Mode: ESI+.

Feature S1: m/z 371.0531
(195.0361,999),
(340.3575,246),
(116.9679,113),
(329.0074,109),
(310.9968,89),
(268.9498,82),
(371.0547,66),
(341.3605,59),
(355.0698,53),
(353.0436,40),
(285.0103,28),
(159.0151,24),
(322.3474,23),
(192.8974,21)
Reads as metal adduct ion. This scan alone may not settle the call. (p = 0.76). Retention 30.9 min.

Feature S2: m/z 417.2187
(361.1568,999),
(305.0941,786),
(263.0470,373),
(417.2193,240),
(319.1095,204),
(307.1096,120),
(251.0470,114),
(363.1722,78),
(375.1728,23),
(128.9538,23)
Ranked ion formulas (unconfirmed): C24H34O4P+, score 0.13. Mass differences fit C4H8 to 361.1568. Retention 29.0 min.

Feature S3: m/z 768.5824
(227.2008,999) (C14H27O2+),
(199.1694,996) (C12H23O2+),
(184.0733,149) (C9H12O4+•),
(768.5798,49) (precursor),
(670.4692,22)
[M+NH4]+ of C40H78O12; probably CCCCCCCCCCCC(=O)OCCOCCOCCOCCOCCOCCOCCOCCOCCOC(=O)CCCCCCCCC or a near isomer. Class: Glycerolipids. (p = 0.78). Retention 30.7 min.
Candidates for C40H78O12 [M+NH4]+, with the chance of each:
  CCCCCCCCCCCC(=O)OCCOCCOCCOCCOCCOCCOCCOCCOCCOC(=O)CCCCCCCCC 0.78
  not listed 0.22

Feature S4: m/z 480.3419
(308.3313,999) (C21H42N+),
(326.3421,407) (C21H44NO+),
(286.3106,308) (C18H40NO+),
(462.3348,194) (C24H49NO5P+ (H2O lost)),
(406.3083,120) (C21H45NO4P+ (C3H6O2 lost)),
(155.0105,51) (C3H8O5P+),
(183.1495,46)
Likely the lipid LPE O-19:1 (C24H50NO6P, [M+H]+). (p = 0.85). Retention 29.8 min.

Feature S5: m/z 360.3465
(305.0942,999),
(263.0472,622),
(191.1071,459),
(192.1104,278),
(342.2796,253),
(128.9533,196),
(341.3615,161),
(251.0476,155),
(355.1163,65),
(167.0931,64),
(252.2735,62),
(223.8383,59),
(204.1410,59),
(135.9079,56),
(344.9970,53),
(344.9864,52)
Best ion formula, uncertain: C21H46NO3+. This scan alone may not settle the call. Retention 29.2 min.

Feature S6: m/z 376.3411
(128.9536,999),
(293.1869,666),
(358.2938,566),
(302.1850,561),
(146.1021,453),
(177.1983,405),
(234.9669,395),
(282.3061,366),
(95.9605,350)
Best ion formula, uncertain: C21H46NO4+. This scan alone may not settle the call. Retention 30.7 min.

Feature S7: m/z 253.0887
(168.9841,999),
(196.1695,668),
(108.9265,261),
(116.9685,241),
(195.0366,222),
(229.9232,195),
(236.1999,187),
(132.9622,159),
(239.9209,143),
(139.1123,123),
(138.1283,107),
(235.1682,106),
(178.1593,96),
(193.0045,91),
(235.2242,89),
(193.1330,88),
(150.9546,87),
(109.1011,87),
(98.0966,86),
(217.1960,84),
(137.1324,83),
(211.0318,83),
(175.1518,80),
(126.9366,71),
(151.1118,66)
Small ions: 151.1118 C10H15O+, 139.1123 C9H15O+, 109.1011 C8H13+. Retention 28.9 min.

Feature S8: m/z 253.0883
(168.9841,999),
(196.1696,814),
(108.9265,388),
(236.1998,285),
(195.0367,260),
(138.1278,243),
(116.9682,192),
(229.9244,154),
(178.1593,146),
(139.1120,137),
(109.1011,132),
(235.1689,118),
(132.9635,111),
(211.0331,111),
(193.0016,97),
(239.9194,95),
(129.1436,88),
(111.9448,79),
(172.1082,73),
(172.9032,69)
Small ions: 139.1120 C9H15O+, 109.1011 C8H13+. Retention 30.9 min.

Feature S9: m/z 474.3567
(195.1382,999) (C12H19O2+),
(196.1414,679),
(419.2255,181),
(363.1635,74),
(376.2597,63),
(418.2252,47),
(139.0752,46) (C8H11O2+),
(167.1427,44) (C11H19O+),
(362.1585,41),
(100.1122,39),
(332.1939,37),
(109.1012,32),
(151.1484,31),
(149.1328,26),
(152.1511,22),
(128.9530,22)
Ion formula C29H48NO4+; adduct and structure open. This scan alone may not settle the call. (p = 0.92). Retention 29.5 min.

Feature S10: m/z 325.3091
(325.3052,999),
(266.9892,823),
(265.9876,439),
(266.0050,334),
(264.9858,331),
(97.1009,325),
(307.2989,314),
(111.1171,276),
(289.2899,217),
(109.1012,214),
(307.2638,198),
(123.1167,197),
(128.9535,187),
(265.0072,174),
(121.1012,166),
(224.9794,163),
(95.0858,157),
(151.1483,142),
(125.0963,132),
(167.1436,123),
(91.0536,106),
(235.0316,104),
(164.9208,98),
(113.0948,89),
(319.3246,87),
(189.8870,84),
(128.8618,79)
Likely formula C21H40O2 ([M+H]+, ion C21H41O2+). Retention 30.1 min.

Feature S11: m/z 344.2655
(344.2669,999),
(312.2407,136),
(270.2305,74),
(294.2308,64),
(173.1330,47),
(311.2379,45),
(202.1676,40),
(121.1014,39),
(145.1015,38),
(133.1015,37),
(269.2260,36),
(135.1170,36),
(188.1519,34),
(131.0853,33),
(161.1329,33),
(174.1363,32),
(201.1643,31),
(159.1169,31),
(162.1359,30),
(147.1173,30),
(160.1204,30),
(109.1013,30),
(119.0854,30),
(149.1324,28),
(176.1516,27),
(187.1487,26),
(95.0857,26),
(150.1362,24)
Mass differences fit CH4O to 312.2407. Small ions: 149.1324 C11H17+, 135.1170 C10H15+, 133.1015 C10H13+, 131.0853 C10H11+, 121.1014 C9H13+, 119.0854 C9H11+, 109.1013 C8H13+, 95.0857 C7H11+. Retention 31.2 min.

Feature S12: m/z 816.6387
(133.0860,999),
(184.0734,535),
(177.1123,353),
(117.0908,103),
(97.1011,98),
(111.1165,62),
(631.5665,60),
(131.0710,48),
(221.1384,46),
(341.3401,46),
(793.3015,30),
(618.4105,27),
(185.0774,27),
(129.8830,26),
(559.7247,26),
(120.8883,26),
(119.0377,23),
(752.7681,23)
Small ions: 133.0860 C6H13O3+, 111.1165 C8H15+, 97.1011 C7H13+. Possible markers: 133.0860 (polyethylene glycol unit). Retention 31.2 min.

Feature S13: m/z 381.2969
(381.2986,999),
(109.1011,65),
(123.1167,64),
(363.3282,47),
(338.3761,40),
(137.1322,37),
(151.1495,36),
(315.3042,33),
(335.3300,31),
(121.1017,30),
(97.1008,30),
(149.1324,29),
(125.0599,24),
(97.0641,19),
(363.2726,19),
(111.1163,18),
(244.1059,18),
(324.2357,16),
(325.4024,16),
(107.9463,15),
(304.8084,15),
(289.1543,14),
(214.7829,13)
Small ions: 149.1324 C11H17+, 137.1322 C10H17+, 125.0599 C7H9O2+, 123.1167 C9H15+, 121.1017 C9H13+, 111.1163 C8H15+, 109.1011 C8H13+, 97.1008 C7H13+. Retention 29.9 min.

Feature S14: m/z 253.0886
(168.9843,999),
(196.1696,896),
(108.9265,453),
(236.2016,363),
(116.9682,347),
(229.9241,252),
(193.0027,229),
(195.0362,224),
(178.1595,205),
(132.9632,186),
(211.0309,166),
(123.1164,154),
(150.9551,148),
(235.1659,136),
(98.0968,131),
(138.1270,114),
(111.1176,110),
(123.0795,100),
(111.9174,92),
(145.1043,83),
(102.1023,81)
Small ions: 123.1164 C9H15+, 111.1176 C8H15+, 102.1023 C4H12N3+. Retention 29.9 min.

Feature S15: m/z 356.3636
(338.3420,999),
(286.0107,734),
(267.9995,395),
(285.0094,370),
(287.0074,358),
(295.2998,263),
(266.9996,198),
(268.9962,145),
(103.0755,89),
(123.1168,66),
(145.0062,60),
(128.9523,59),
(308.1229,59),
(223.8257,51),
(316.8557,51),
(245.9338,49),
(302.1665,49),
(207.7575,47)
Small ions: 123.1168 C9H15+, 103.0755 C5H11O2+. Retention 30.8 min.

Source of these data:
Source: Homo sapiens
Mass spectrometer: LTQ Orbitrap Velos
Study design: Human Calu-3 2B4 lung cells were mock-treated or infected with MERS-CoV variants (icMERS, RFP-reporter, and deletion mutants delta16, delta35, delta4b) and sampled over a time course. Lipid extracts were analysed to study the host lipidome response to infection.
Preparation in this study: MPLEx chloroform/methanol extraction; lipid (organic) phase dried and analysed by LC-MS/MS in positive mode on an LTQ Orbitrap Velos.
Sample metadata: treatment: mock infection; material: Calu-3 2B4 cells; time: 0 hours; method: lipidomics, positive mode
Study: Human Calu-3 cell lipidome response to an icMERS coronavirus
